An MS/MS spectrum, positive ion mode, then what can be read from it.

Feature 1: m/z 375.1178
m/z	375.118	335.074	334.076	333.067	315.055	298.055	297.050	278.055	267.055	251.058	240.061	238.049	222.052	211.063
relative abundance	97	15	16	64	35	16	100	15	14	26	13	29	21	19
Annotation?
C18H19N2O7+; most likely C18H18N2O7 as [M+H]+. No structure assigned. Elutes at 4.0 min.
Chance of each structure for C18H18N2O7 [M+H]+: 0.11 CCOC(=O)c1c(C)nc(CO)c(C(=O)OC)c1-c1cccc([N+](=O)[O-])c1 (in silico); 0.08 CCOC(=O)c1c(CO)nc(C)c(C(=O)OC)c1-c1ccccc1[N+](=O)[O-] (in silico); 0.81 none of these
Annotated peaks: 222.052 C14H8NO2+ (C4H11NO5 lost); 238.049 C14H8NO3+ (C4H11NO4 lost); 240.061 C11H12O6+•; 251.058 C15H9NO3+•; 278.055 C17H10O4+•; 297.050 C15H9N2O5+ (C3H10O2 lost); 334.076 C15H14N2O7+•; 375.118 precursor

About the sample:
Organism: Homo sapiens
Mass spectrometer: maXis impact HD
Preparation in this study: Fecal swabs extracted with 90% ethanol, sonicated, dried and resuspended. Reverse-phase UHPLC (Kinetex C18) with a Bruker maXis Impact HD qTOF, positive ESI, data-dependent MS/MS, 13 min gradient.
Extract: 90% ethanol-water
Method: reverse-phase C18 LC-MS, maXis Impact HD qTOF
Material: stool (fecal swab)
Dataset: American Gut Phase 1 - Metabolomics
Accession: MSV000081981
